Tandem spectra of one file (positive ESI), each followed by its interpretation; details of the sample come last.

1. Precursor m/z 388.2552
TRACE (0-10%): m/z 388.2553 [C16H38NO9+ (precursor)], 386.2452, 386.1648, 373.2373, 359.2451, 328.2094, 327.1998, 309.1985, 305.9138, 284.1780, 283.1760 [C12H27O7+ (piece *OCCOCCOCCOCCOCCOCCO)], 222.1427, 221.1437, 195.1172 [C15H15+], 178.1152, 177.0688, 134.0901, 131.0727, 97.0705, 93.0711
MINOR (10-30%): m/z 372.2327
MAJOR (30-70%): m/z 177.1127 [C8H17O4+ (piece *CCOCCOCCOCCO)], 89.0604 [C4H9O2+ (piece *CCOCCO)]
DOMINANT (70-100%): m/z 371.2283 [C16H35O9+ loss of NH3], 133.0871 [C6H13O3+ (piece *CCOCCOCCO)]
Assignment: [M+NH4]+ of C16H34O9, probably Octaethylene glycol, OCCOCCOCCOCCOCCOCCOCCOCCO. tR 2.0 min.
Possible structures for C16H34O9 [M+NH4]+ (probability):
- Octaethylene glycol, OCCOCCOCCOCCOCCOCCOCCOCCO, p=0.89
- other, p=0.11

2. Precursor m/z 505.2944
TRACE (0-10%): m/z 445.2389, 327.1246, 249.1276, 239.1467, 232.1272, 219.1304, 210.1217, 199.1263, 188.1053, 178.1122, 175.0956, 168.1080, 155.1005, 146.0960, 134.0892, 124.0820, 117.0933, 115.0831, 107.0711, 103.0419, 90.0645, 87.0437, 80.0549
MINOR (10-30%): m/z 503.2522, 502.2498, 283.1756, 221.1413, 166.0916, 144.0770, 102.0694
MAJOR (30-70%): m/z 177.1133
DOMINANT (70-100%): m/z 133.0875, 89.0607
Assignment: Small ions: 144.0770 C5H10N3O2+, 133.0875 C6H13O3+, 89.0607 C4H9O2+. tR 2.7 min.

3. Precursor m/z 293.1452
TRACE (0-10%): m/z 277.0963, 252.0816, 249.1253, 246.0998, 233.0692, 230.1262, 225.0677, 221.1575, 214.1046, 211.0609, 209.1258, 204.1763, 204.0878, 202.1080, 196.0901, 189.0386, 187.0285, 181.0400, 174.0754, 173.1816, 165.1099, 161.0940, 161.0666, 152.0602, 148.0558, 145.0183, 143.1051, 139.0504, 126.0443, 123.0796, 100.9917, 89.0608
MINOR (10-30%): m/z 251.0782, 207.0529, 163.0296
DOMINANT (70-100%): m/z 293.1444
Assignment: Reads as calcium adduct ion (CaC10H27N3O2S+). tR 2.5 min.

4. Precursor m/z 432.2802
TRACE (0-10%): m/z 432.2792 [C18H42NO10+ (precursor)], 430.1755, 417.2487, 381.8400, 371.2376, 342.0883, 317.1612, 315.1560, 310.1833, 300.9772, 283.1885, 282.7121, 277.9038, 265.1660, 239.1499 [C10H23O6+ (piece *OCCOCCOCCOCCOCCO)], 223.1620, 221.1394 [C10H21O5+ (piece *CCOCCOCCOCCOCCO)], 219.1319, 214.0818, 209.1170, 193.1091 [C8H17O5+ (piece *OCCOCCOCCOCCO)], 184.9978, 182.9121, 178.1216, 168.0814, 161.1071, 157.0877, 138.0540, 134.0889, 131.0728, 103.0408
MINOR (10-30%): m/z 416.2516 [C17H38NO10+ loss of CH4]
MAJOR (30-70%): m/z 177.1123, 89.0606 [C4H9O2+ (piece *CCOCCO)]
DOMINANT (70-100%): m/z 415.2547 [C18H39O10+ loss of NH3], 133.0869 [C6H13O3+ (piece *CCOCCOCCO)]
Assignment: [M+NH4]+ of C18H38O10, probably Nonaethylene glycol, OCCOCCOCCOCCOCCOCCOCCOCCOCCO. Class: Organooxygen compounds. tR 2.2 min.
Possible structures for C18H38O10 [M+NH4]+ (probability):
- Nonaethylene glycol, OCCOCCOCCOCCOCCOCCOCCOCCOCCO, p=0.82
- other, p=0.18

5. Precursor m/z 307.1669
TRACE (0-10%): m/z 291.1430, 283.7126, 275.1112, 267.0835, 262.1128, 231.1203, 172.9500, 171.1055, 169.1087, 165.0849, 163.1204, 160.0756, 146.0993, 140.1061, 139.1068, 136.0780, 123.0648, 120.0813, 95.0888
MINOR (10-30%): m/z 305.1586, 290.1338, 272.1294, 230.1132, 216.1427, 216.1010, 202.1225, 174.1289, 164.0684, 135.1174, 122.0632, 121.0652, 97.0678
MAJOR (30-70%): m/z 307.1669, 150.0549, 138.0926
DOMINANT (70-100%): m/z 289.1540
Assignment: Best ion formula, uncertain: C16H23N2O4+. A better scan would help confirm this. tR 2.7 min.

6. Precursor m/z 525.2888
TRACE (0-10%): m/z 523.7761, 523.2296, 522.9288, 522.2983, 522.2213, 509.2765, 502.2623, 499.3506, 481.2787, 271.1457, 259.1411, 221.1407 [C10H21O5+ (piece *CCOCCOCCOCCOCCO)], 211.1397, 199.1264, 188.1050, 183.1543, 178.1236, 171.1180 [C13H15+], 166.0917, 165.0782, 163.0297, 155.1010, 144.0785, 134.0905, 111.0438 [C6H7O2+], 103.0400 [C4H7O3+], 102.0702, 95.0532, 90.0635, 80.0556
MINOR (10-30%): m/z 523.2783, 177.1125 [C8H17O4+ (piece *CCOCCOCCOCCO)], 87.0457
MAJOR (30-70%): m/z 133.0871 [C6H13O3+ (piece *CCOCCOCCO)], 89.0602 [C4H9O2+ (piece *CCOCCO)]
DOMINANT (70-100%): m/z 525.2897 [C22H46NaO12+ (precursor)]
Assignment: [M+Na]+ of C22H46O12, probably undecaethylene glycol, OCCOCCOCCOCCOCCOCCOCCOCCOCCOCCOCCO. tR 2.7 min.
Possible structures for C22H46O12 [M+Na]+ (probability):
- undecaethylene glycol, OCCOCCOCCOCCOCCOCCOCCOCCOCCOCCOCCO, p=0.83
- other, p=0.17

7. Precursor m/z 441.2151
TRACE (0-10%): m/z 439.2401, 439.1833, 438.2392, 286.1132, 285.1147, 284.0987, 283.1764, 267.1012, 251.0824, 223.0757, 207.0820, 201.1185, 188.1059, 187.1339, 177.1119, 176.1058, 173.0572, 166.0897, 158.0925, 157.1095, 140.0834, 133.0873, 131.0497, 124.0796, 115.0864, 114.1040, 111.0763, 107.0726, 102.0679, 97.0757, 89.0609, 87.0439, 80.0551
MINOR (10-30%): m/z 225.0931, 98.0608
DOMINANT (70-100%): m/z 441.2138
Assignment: Small ions: 173.0572 C6H9N2O4+, 157.1095 C6H13N4O+, 133.0873 C6H13O3+, 98.0608 C5H8NO+, 89.0609 C4H9O2+, 87.0439 C4H7O2+. Formula candidates: C23H29N4O5+ 0.17. tR 2.7 min.

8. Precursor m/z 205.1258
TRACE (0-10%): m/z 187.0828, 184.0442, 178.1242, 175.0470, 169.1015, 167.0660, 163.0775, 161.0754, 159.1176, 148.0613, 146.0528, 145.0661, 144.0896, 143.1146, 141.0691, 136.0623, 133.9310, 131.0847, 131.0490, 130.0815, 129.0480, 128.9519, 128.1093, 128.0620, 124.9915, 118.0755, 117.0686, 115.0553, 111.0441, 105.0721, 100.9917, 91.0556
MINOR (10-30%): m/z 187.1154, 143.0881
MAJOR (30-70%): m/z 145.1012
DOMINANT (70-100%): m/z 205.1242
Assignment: Precursor loses H2O to 187.1154. tR 2.3 min.

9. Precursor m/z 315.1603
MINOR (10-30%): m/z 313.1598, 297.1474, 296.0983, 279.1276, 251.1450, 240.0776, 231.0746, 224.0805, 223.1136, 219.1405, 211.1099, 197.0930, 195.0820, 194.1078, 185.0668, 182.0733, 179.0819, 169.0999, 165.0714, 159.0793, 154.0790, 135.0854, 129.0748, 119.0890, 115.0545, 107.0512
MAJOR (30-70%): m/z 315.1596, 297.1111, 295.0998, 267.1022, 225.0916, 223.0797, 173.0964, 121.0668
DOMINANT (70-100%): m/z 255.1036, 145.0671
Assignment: C19H23O4+; most likely C19H22O4 as [M+H]+. No structure assigned. Much of the strong signal is not assigned to this ion. tR 2.7 min.

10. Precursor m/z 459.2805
TRACE (0-10%): m/z 459.2852 [C20H43O11+ (precursor)], 457.2468, 434.4223, 415.2739, 393.2063, 344.9992, 335.1336, 313.1292, 268.1201, 266.1489, 253.9943, 253.0827, 252.0842, 239.1321, 215.0824, 207.1251, 207.0659, 206.1306, 201.1282 [C14H17O+], 189.0952, 186.9343, 158.0889, 153.0778, 152.0693, 148.0289, 147.0475, 134.0865, 107.0732, 105.0701 [C8H9+], 90.0637, 88.0776, 87.0457
MINOR (10-30%): m/z 177.1162, 131.0699
MAJOR (30-70%): m/z 133.0865 [C6H13O3+ (piece *CCOCCOCCO)]
DOMINANT (70-100%): m/z 89.0607 [C4H9O2+ (piece *CCOCCO)]
Assignment: [M+H]+ of C20H42O11, probably decaethylene glycol, OCCOCCOCCOCCOCCOCCOCCOCCOCCOCCO. A better scan would help confirm this. tR 2.2 min.
Possible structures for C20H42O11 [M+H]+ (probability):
- decaethylene glycol, OCCOCCOCCOCCOCCOCCOCCOCCOCCOCCO, p=0.77
- other, p=0.23

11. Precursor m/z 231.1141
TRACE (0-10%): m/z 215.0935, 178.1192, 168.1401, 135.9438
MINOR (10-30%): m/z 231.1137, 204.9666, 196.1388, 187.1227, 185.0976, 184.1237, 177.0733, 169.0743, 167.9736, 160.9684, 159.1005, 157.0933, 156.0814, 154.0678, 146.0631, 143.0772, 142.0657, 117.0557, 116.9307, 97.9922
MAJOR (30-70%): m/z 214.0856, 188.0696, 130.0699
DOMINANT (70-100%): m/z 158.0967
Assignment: C13H15N2O2+; most likely C13H14N2O2 as [M+H]+. No structure assigned. tR 1.9 min.

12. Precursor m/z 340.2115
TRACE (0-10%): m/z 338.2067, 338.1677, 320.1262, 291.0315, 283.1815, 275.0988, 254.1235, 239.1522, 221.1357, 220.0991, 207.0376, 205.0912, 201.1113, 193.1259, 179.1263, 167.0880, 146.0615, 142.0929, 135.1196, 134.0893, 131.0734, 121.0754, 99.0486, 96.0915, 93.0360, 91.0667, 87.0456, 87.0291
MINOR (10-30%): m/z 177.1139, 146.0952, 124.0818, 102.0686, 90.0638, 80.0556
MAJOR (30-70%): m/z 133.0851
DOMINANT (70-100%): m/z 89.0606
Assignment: Best ion formula, uncertain: C18H30NO5+. A better scan would help confirm this. tR 2.6 min.

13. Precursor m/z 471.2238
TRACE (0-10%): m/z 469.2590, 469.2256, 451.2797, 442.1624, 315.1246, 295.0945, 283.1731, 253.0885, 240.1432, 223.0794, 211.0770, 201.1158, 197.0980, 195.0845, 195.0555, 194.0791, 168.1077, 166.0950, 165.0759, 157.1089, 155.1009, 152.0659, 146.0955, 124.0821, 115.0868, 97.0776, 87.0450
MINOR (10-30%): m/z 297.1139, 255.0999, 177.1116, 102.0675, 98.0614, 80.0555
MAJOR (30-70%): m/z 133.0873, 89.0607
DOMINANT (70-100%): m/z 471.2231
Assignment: Small ions: 157.1089 C6H13N4O+, 133.0873 C6H13O3+, 115.0868 C5H11N2O+, 89.0607 C4H9O2+, 87.0450 C4H7O2+. tR 2.7 min.

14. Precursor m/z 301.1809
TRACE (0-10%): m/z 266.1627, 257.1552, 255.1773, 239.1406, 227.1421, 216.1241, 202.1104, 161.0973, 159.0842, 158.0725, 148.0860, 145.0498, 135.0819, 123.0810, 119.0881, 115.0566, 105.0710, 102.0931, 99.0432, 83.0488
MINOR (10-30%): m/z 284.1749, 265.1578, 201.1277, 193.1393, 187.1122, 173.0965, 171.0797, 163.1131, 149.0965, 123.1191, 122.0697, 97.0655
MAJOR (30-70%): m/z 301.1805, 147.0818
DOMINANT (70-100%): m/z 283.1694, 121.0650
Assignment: C19H25O3+; most likely C19H24O3 as [M+H]+. No structure assigned. tR 2.8 min.

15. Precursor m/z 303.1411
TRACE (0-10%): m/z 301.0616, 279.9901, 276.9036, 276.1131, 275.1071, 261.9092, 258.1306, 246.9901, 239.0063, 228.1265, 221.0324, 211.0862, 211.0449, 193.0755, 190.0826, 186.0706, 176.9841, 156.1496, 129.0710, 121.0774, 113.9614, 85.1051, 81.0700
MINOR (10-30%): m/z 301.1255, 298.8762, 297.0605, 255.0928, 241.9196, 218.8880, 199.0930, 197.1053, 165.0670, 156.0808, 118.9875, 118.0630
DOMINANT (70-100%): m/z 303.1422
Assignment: Small ions: 129.0710 C10H9+, 81.0700 C6H9+. tR 1.8 min.

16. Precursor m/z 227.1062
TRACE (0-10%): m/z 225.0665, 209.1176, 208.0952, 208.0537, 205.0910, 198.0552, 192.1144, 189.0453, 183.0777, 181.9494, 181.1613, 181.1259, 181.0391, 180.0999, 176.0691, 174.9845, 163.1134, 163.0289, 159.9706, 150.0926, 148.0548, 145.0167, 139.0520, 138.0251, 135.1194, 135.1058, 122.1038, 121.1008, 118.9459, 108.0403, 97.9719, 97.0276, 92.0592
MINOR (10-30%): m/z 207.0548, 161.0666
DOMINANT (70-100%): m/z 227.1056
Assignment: Small ions: 163.1134 C11H15O+. tR 2.3 min.

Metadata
Organism or sample type: Homo sapiens
Acquired on: maXis
Preparation in this study: Swab heads extracted with 90% ethanol, sonicated, dried and resuspended; RP-HPLC (Kinetex C18) with Bruker Impact HD qTOF, positive ESI, data-dependent MS/MS, 13 min gradient.
Run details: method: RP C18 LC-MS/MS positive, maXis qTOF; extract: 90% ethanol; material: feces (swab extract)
Study: AMG 500 antibiotics 09222016
